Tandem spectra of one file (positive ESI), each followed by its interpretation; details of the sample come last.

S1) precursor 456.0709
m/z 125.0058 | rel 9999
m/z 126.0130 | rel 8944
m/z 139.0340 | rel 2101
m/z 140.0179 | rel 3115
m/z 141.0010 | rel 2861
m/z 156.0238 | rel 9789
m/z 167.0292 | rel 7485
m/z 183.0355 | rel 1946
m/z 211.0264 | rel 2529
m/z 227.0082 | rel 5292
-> Ranked ion formulas (unconfirmed): C17H18N3O10S+ (100% of fragment height). RT = 2.8 min

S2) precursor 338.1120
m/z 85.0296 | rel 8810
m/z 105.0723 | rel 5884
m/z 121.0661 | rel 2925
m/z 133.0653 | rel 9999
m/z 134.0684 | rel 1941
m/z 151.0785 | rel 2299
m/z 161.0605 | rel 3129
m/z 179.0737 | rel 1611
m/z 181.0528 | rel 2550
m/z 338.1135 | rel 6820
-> Unknown. RT = 2.9 min

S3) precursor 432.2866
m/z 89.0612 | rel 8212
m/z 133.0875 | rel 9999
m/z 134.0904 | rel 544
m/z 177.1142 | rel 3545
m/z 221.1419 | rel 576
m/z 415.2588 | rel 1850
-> Tentative composition C24H38N3O4+. This scan alone may not settle the call. Estimated probability 0.73. RT = 3.0 min.
Peak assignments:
  415.2588 = C24H35N2O4+

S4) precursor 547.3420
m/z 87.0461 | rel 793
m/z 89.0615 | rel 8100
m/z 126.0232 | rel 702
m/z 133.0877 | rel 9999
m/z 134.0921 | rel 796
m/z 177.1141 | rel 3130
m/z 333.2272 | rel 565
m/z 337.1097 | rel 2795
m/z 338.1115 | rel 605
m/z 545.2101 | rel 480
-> Tentative composition C27H51N2O7S+. This spectrum alone may not be enough to confirm it. Estimated probability 0.56. RT = 3.3 min.
Peak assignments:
  333.2272 = C17H33O6+

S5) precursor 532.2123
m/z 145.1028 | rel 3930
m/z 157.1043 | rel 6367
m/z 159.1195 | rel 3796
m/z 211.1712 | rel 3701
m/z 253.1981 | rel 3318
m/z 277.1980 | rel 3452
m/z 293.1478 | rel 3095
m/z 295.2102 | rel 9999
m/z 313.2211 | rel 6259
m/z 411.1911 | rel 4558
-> No annotation. RT = 3.3 min

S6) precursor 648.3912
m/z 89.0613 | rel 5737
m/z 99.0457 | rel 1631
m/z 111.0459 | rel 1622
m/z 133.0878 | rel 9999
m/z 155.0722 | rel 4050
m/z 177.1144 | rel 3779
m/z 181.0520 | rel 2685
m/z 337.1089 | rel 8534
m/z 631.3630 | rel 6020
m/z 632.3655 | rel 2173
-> Mass differences fit NH3 to 631.3630. RT = 3.4 min

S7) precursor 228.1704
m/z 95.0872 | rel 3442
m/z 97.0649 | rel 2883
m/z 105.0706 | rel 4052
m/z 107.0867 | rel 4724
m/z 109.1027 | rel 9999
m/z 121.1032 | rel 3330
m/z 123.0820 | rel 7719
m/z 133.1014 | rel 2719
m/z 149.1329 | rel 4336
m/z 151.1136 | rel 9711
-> No confident match or formula. RT = 3.4 min

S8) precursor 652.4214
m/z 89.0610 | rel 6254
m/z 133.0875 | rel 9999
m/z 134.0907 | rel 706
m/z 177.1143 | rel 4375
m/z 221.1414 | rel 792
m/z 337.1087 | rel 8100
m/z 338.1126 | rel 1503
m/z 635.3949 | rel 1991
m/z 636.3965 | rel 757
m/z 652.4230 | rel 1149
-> Tentative composition C32H62NO12+. This spectrum alone may not be enough to confirm it. Estimated probability 0.55. RT = 3.5 min.
Peak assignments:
  635.3949 = C32H59O12+
  652.4230 = C32H62NO12+ precursor

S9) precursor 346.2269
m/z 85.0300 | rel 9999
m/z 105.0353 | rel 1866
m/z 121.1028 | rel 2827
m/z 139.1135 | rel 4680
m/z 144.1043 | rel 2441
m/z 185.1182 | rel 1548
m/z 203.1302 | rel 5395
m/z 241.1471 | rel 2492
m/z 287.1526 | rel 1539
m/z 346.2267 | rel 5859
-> Mass differences fit C3H9N to 287.1526. RT = 3.5 min

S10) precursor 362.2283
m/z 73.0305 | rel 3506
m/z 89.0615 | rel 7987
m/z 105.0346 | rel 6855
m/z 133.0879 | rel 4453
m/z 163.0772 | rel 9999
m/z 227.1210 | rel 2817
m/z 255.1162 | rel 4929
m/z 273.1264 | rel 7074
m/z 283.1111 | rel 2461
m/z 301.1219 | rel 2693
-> No confident match or formula. RT = 3.6 min

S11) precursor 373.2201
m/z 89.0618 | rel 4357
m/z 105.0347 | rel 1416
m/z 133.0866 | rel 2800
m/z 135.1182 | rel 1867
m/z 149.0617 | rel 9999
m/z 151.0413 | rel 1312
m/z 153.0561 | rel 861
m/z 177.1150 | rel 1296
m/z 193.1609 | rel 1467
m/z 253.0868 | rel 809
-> Tentative composition C19H33O7+. This scan alone may not settle the call. Some main peaks are unassigned, so the spectrum may be mixed. RT = 3.6 min

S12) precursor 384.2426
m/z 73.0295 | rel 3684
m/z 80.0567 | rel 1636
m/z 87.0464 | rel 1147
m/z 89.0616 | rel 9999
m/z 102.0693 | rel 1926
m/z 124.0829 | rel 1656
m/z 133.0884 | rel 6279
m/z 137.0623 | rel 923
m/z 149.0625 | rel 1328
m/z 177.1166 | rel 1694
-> Fragments with one fitting formula: 73.0295 C3H5O2+. RT = 3.7 min

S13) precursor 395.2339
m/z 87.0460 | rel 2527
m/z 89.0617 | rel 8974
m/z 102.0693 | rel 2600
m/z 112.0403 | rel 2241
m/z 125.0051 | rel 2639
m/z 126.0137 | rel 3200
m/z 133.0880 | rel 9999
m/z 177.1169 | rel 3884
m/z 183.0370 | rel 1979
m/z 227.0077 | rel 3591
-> Fragments with one fitting formula: 112.0403 C5H6NO2+. RT = 3.7 min

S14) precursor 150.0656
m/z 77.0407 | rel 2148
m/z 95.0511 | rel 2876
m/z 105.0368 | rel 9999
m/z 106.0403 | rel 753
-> C7H8N3O+; most likely C7H7N3O as [M+H]+. No structure assigned. Some main peaks are unassigned, so the spectrum may be mixed. RT = 3.7 min

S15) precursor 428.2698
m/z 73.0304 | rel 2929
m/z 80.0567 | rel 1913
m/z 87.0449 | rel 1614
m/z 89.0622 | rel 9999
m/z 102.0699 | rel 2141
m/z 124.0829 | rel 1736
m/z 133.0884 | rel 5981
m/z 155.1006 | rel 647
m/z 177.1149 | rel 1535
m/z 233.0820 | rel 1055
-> Fragments with one fitting formula: 87.0449 C4H7O2+. RT = 3.8 min

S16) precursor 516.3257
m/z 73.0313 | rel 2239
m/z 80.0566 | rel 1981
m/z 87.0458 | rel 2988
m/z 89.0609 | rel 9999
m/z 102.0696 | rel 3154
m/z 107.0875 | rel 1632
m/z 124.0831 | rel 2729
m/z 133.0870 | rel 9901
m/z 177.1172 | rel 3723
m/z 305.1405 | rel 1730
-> Unknown. RT = 4.0 min

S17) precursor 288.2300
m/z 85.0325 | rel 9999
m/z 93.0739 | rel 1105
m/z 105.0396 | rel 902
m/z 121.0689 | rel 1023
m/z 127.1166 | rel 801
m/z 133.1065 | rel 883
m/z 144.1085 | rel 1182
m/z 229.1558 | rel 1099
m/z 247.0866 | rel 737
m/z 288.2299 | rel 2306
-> Mass differences fit C3H9N to 229.1558. RT = 4.2 min

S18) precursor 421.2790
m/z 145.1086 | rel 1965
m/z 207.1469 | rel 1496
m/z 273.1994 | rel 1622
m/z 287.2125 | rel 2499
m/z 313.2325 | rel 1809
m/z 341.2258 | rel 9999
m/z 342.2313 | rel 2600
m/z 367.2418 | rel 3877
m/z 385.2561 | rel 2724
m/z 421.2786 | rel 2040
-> Mass differences fit 2 H2O to 385.2561. RT = 4.2 min

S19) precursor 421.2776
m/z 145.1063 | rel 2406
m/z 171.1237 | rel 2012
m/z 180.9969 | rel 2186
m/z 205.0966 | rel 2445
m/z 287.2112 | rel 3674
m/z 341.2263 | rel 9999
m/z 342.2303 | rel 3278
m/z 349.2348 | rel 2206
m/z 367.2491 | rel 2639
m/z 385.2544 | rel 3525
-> Mass differences fit 2 H2O to 385.2544. RT = 4.2 min

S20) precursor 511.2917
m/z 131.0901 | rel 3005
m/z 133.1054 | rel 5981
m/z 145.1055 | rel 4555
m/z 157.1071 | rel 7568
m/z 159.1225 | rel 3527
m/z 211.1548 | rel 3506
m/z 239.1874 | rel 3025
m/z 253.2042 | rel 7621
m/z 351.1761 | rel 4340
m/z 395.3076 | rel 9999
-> Unassigned. RT = 4.5 min

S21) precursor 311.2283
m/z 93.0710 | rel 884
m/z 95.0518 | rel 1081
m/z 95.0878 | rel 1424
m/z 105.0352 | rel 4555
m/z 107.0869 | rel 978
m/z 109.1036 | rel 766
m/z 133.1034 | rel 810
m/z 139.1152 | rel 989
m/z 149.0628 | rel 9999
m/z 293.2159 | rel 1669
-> Mass differences fit H2O to 293.2159. Fragments with one fitting formula: 93.0710 C7H9+. RT = 4.9 min

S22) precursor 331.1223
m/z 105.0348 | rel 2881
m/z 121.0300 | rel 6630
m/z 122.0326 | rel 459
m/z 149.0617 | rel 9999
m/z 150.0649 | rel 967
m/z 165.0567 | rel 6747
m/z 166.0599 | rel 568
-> Ranked ion formulas (unconfirmed): C16H19N4O2S+ (92% of fragment height). RT = 5.2 min

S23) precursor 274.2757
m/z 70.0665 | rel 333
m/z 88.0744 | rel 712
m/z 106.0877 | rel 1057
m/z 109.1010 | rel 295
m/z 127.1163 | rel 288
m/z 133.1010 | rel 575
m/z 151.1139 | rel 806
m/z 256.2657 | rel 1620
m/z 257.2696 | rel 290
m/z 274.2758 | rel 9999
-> Tentative composition C16H36NO2+. This scan alone may not settle the call. RT = 5.4 min

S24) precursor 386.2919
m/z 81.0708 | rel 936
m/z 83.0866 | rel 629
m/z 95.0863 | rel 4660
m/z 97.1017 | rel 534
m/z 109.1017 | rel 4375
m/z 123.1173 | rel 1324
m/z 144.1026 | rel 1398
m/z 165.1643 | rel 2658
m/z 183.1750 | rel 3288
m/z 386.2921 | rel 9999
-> C21H40NO5+; most likely C21H39NO5 as [M+H]+. No structure assigned. Estimated probability 0.85. RT = 5.4 min.
Peak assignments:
  81.0708 = C6H9+
  83.0866 = C6H11+
  95.0863 = C7H11+
  97.1017 = C7H13+
  109.1017 = C8H13+
  123.1173 = C9H15+
  144.1026 = C7H14NO2+
  165.1643 = C12H21+
  183.1750 = C12H23O+
  386.2921 = C21H40NO5+ precursor

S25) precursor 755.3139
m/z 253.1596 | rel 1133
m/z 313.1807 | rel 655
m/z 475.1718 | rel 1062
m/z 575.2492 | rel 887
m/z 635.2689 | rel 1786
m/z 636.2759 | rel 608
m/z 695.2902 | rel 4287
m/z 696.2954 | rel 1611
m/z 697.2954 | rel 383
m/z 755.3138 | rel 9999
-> Tentative composition C34H52NaO17+. Estimated probability 0.67. RT = 5.5 min.
Peak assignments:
  253.1596 = C18H21O+
  313.1807 = C20H25O3+
  755.3138 = C34H52NaO17+ precursor

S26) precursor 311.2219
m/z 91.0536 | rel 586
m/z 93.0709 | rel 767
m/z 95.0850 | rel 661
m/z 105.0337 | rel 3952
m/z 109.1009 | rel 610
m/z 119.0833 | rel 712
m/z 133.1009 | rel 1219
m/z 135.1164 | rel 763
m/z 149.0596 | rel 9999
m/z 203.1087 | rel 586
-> Tentative composition C18H31O4+. Estimated probability 0.82. RT = 5.5 min.
Peak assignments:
  91.0536 = C7H7+
  93.0709 = C7H9+
  95.0850 = C7H11+
  105.0337 = C7H5O+
  109.1009 = C8H13+
  133.1009 = C10H13+
  135.1164 = C10H15+
  149.0596 = C9H9O2+

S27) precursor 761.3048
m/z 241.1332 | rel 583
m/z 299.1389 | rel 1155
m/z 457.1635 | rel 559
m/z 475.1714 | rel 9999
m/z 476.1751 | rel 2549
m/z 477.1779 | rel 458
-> [M+H]+ of C39H44N4O12; a weak lead is C=CC1=C(C)C(=Cc2[nH]c(Cc3[nH]c(C=C4NC(=O)C(C)=C4C=C)c(C)c3CCC(=O)O)c(CCC(=O)OC3C(O)OC(C(=O)O)C(O)C3O)c2C)NC1=O or something close to it. Likely class: Tetrapyrroles and derivatives. Estimated probability 0.52. RT = 5.6 min.
Peak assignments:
  241.1332 = C15H17N2O+
  299.1389 = C17H19N2O3+
Possible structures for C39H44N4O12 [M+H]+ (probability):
  Bilirubin glucuronide, C=CC1=C(C)C(=Cc2[nH]c(Cc3[nH]c(C=C4NC(=O)C(C)=C4C=C)c(C)c3CCC(=O)O)c(CCC(=O)OC3OC(C(=O)O)C(O)C(O)C3O)c2C)NC1=O 0.22
  mono(glucosyluronic acid)bilirubin, C=CC1=C(C)C(=Cc2[nH]c(Cc3[nH]c(C=C4NC(=O)C(C)=C4C=C)c(C)c3CCC(=O)OC3OC(C(=O)O)C(O)C(O)C3O)c(CCC(=O)O)c2C)NC1=O 0.13
  C=CC1=C(C)C(=Cc2[nH]c(Cc3[nH]c(C=C4NC(=O)C(C)=C4C=C)c(C)c3CCC(=O)O)c(CCC(=O)OC3C(O)OC(C(=O)O)C(O)C3O)c2C)NC1=O 0.12
  C=CC1=C(C)C(=Cc2[nH]c(Cc3[nH]c(C=C4NC(=O)C(C)=C4C=C)c(C)c3CCC(=O)OC3C(O)C(O)OC(C(=O)O)C3O)c(CCC(=O)O)c2C)NC1=O 0.04
  C=CC1=C(C)C(=Cc2[nH]c(Cc3[nH]c(C=C4NC(=O)C(C)=C4C=C)c(C)c3CCC(=O)O)c(CCC(=O)OC3C(O)C(O)OC(C(=O)O)C3O)c2C)NC1=O 0.03
  none of these 0.46

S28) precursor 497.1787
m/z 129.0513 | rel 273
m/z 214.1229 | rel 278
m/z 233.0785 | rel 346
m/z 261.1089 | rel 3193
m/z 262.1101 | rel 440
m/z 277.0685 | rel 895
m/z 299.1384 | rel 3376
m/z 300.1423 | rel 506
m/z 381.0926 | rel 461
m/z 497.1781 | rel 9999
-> C25H30NaO9+; most likely C25H30O9 as [M+Na]+. No structure assigned. Likely class: Benzene and substituted derivatives. This scan alone may not settle the call. Estimated probability 0.87. RT = 5.6 min.
Peak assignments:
  129.0513 = C4H10NaO3+
  233.0785 = C11H14NaO4+
  261.1089 = C13H18NaO4+
  299.1384 = C20H20NaO+
  381.0926 = C19H18NaO7+
  497.1781 = C25H30NaO9+ precursor

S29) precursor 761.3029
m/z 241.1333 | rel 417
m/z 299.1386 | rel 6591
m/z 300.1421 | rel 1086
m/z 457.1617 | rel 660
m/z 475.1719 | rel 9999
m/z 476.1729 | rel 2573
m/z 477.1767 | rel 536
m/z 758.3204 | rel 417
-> [M+H]+ of C39H44N4O12; a weak lead is C=CC1=C(C)C(=Cc2[nH]c(Cc3[nH]c(C=C4NC(=O)C(C)=C4C=C)c(C)c3CCC(=O)O)c(CCC(=O)OC3C(O)OC(C(=O)O)C(O)C3O)c2C)NC1=O or something close to it. Estimated probability 0.52. RT = 5.6 min.
Peak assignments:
  241.1333 = C15H17N2O+
  299.1386 = C17H19N2O3+
Possible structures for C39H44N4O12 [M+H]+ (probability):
  Bilirubin glucuronide, C=CC1=C(C)C(=Cc2[nH]c(Cc3[nH]c(C=C4NC(=O)C(C)=C4C=C)c(C)c3CCC(=O)O)c(CCC(=O)OC3OC(C(=O)O)C(O)C(O)C3O)c2C)NC1=O 0.22
  mono(glucosyluronic acid)bilirubin, C=CC1=C(C)C(=Cc2[nH]c(Cc3[nH]c(C=C4NC(=O)C(C)=C4C=C)c(C)c3CCC(=O)OC3OC(C(=O)O)C(O)C(O)C3O)c(CCC(=O)O)c2C)NC1=O 0.13
  C=CC1=C(C)C(=Cc2[nH]c(Cc3[nH]c(C=C4NC(=O)C(C)=C4C=C)c(C)c3CCC(=O)O)c(CCC(=O)OC3C(O)OC(C(=O)O)C(O)C3O)c2C)NC1=O 0.12
  C=CC1=C(C)C(=Cc2[nH]c(Cc3[nH]c(C=C4NC(=O)C(C)=C4C=C)c(C)c3CCC(=O)OC3C(O)C(O)OC(C(=O)O)C3O)c(CCC(=O)O)c2C)NC1=O 0.04
  C=CC1=C(C)C(=Cc2[nH]c(Cc3[nH]c(C=C4NC(=O)C(C)=C4C=C)c(C)c3CCC(=O)O)c(CCC(=O)OC3C(O)C(O)OC(C(=O)O)C3O)c2C)NC1=O 0.03
  none of these 0.46

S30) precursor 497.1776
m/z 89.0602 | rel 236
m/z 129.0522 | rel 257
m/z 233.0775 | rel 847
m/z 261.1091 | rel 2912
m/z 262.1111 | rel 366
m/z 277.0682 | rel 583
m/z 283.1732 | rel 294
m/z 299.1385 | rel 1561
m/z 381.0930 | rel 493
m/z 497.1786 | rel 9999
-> Tentative composition C25H30NaO9+. Estimated probability 0.53. RT = 5.6 min.
Peak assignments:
  89.0602 = C4H9O2+
  129.0522 = C4H10NaO3+
  233.0775 = C11H14NaO4+
  261.1091 = C13H18NaO4+
  299.1385 = C20H20NaO+
  381.0930 = C19H18NaO7+
  497.1786 = C25H30NaO9+ precursor

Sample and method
Source: Homo sapiens
MS platform: maXis
Study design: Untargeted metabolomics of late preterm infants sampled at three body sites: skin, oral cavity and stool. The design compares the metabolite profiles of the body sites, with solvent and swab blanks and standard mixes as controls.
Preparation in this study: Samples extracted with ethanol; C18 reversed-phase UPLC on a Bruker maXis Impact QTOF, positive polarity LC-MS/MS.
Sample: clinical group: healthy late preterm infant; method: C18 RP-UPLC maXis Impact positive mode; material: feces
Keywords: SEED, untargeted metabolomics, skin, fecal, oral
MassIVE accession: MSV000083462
